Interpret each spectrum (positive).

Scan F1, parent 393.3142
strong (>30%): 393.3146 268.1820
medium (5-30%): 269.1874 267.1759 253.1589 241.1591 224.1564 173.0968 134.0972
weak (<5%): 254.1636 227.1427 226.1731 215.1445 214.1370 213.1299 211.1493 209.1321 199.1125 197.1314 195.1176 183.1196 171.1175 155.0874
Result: Best ion formula, uncertain: C28H41O+. A better scan would help confirm this. Retention 9.0 min.
Possible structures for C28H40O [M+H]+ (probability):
17% Ergosta-4,6,8(14),22-tetraen-3-one, CC(C)C(C)C=CC(C)C1CCC2=C3C=CC4=CC(=O)CCC4(C)C3CCC21C
9% CC(C)C(C)C=CC(C)C1CCC2C3C=CC4=CC(=O)CCC4(C)C3=CCC12C
4% 24-methylenecholesta-4,6,8(14)-trien-3-one, C=C(CCC(C)C1CCC2=C3C=CC4=CC(=O)CCC4(C)C3CCC21C)C(C)C
70% not listed
Peaks:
173.0968 = C12H13O+
199.1125 = C14H15O+
209.1321 = C16H17+
215.1445 = C15H19O+
227.1427 = C16H19O+
241.1591 = C17H21O+
253.1589 = C18H21O+
267.1759 = C19H23O+
268.1820 = C19H24O+•
393.3146 = C28H41O+ (precursor)

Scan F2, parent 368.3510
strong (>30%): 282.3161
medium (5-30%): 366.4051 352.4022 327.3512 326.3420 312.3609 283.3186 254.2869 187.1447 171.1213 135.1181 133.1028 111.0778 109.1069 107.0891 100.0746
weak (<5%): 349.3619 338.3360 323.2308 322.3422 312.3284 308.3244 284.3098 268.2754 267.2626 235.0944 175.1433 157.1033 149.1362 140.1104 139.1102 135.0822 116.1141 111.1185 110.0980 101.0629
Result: Best ion formula, uncertain: C23H46NO2+. Retention 9.0 min.
Peaks:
135.1181 = C10H15+
282.3161 = C19H40N+
312.3284 = C20H42NO+
326.3420 = C21H44NO+

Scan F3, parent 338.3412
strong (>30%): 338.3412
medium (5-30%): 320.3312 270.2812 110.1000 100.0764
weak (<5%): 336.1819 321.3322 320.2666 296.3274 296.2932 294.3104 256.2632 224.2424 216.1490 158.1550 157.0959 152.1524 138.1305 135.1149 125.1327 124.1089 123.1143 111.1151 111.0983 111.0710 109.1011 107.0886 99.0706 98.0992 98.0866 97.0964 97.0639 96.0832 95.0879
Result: Ion formula C22H44NO+; adduct and structure open. A better scan would help confirm this. Retention 9.1 min.
Peaks:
100.0764 = C5H10NO+
109.1011 = C8H13+
158.1550 = C9H20NO+
256.2632 = C16H34NO+
270.2812 = C17H36NO+
320.3312 = C22H42N+
338.3412 = C22H44NO+ (precursor)

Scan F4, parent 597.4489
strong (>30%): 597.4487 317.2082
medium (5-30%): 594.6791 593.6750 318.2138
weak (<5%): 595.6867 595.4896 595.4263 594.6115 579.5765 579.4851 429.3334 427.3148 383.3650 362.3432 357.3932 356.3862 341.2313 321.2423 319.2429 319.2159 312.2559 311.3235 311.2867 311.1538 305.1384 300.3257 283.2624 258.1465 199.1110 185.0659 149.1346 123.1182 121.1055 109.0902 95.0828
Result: Best ion formula, uncertain: C36H62NaO5+. Retention 9.1 min.

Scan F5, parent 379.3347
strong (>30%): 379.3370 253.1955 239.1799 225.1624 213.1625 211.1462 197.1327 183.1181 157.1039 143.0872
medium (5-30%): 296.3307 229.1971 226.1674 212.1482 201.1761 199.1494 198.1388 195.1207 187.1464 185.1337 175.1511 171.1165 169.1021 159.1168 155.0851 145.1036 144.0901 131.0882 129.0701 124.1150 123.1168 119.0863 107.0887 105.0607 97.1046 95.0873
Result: Best ion formula, uncertain: C28H43+. A better scan would help confirm this. Retention 9.1 min.

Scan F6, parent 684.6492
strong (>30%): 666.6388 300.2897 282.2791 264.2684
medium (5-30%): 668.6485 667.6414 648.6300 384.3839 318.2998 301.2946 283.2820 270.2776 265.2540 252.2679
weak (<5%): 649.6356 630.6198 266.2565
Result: Tentatively the lipid Cer 42:0;O4 (C42H85NO5, [M+H]+). Retention 9.1 min.
Peaks:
252.2679 = C17H34N+
264.2684 = C18H34N+
265.2540 = C18H33O+
282.2791 = C18H36NO+
300.2897 = C18H38NO2+
318.2998 = C18H40NO3+
384.3839 = C24H50NO2+
648.6300 = C42H82NO3+
666.6388 = C42H84NO4+

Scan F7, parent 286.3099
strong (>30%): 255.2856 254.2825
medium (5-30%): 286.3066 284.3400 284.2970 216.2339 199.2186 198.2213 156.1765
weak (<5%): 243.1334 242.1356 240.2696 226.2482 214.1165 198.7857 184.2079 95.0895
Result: Ion formula C18H40NO+; adduct and structure open. A better scan would help confirm this. Retention 9.1 min.

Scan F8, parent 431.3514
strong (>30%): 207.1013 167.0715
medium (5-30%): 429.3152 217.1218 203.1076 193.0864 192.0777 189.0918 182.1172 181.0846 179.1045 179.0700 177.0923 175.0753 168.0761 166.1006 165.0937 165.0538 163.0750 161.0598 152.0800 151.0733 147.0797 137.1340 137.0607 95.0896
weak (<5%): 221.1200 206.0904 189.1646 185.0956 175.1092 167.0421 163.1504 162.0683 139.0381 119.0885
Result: Best ion formula, uncertain: C28H47O3+. Retention 9.2 min.
Possible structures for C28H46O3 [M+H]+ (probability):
11% CC1=C(C)C2=C(CCC(C)(CCCC(C)CCCC(C)CCCC(C)C)O2)C(=O)C1=O
6% CC(=CCC1=C(O)C(C)=C(C)C(=O)C1=O)CCCC(C)CCCC(C)CCCC(C)C
5% Cc1c(O)cc2c(c1C)OC(C)(CCCC(C)CCCC(C)CCCC(C)C)CC2=O
3% Cc1c(O)cc2c(c1C=O)OC(C)(CCCC(C)CCCC(C)CCCC(C)C)CC2
75% not listed
Peaks:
137.0607 = C8H9O2+
137.1340 = C10H17+
161.0598 = C10H9O2+
163.0750 = C10H11O2+
167.0715 = C9H11O3+
175.0753 = C11H11O2+
177.0923 = C11H13O2+
179.0700 = C10H11O3+
189.0918 = C12H13O2+
193.0864 = C11H13O3+
203.1076 = C13H15O2+
207.1013 = C12H15O3+
217.1218 = C14H17O2+

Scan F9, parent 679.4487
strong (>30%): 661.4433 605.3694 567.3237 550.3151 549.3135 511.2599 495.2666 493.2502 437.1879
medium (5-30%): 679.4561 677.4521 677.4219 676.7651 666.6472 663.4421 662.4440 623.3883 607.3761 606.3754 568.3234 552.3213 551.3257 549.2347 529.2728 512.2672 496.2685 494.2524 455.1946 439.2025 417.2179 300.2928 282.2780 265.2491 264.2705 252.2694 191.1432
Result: Neutral losses: H2O to 661.4433, C4H8 to 623.3883. Retention 9.2 min.

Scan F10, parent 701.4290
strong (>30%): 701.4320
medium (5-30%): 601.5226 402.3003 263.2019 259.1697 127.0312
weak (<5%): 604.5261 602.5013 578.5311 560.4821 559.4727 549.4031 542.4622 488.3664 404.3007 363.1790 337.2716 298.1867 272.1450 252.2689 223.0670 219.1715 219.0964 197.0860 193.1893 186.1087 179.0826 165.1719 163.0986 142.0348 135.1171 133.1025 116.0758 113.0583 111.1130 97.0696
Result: Small ions: 135.1171 C10H15+, 133.1025 C10H13+. Retention 9.2 min.

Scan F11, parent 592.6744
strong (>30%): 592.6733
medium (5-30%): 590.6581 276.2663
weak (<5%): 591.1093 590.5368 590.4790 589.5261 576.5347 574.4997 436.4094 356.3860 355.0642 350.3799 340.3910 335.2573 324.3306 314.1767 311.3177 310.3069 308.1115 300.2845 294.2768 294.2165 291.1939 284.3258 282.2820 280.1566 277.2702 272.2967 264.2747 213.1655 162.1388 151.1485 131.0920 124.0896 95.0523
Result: Best ion formula, uncertain: C41H86N+. Retention 9.2 min.

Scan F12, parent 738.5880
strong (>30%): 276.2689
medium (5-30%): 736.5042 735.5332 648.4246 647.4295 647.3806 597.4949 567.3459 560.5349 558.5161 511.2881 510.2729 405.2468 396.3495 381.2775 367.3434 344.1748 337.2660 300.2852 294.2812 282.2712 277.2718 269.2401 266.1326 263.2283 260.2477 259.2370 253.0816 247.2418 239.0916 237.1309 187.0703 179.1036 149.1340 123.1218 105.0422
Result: Probably HexCer 37:3;O2, C43H79NO8, as [M+H]+. Retention 9.3 min.
Peaks:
149.1340 = C11H17+
239.0916 = C12H15O5+
247.2418 = C18H31+
276.2689 = C19H34N+
294.2812 = C19H36NO+
396.3495 = C24H46NO3+
558.5161 = C41H66+•

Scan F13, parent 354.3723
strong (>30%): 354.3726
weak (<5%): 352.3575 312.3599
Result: Ion formula C23H48NO+; adduct and structure open. A better scan would help confirm this. Retention 9.3 min.

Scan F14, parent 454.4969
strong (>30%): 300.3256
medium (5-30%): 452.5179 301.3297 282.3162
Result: Best ion formula, uncertain: C30H64NO+. Retention 9.3 min.
Peaks:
282.3162 = C19H40N+
300.3256 = C19H42NO+

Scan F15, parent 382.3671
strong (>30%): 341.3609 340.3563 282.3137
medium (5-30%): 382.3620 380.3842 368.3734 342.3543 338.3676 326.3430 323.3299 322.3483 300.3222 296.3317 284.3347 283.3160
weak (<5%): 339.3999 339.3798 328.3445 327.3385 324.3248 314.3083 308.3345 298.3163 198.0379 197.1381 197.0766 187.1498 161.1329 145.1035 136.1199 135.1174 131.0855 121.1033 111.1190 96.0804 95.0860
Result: Ion formula C24H48NO2+; adduct and structure open. A better scan would help confirm this. Retention 9.4 min.

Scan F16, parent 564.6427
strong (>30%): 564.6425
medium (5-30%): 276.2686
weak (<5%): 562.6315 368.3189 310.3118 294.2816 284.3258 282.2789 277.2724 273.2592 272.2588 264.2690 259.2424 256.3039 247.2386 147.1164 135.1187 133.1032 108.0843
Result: Ion formula C39H82N+; adduct and structure open. Retention 9.4 min.

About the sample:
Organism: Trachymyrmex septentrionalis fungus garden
Acquired on: maXis
Material: fungus garden
Method: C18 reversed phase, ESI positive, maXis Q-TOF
Extract: dichloromethane:methanol 2:1
Study: 3D Trachymyrmex septentrionalis fungus garden deconstruction
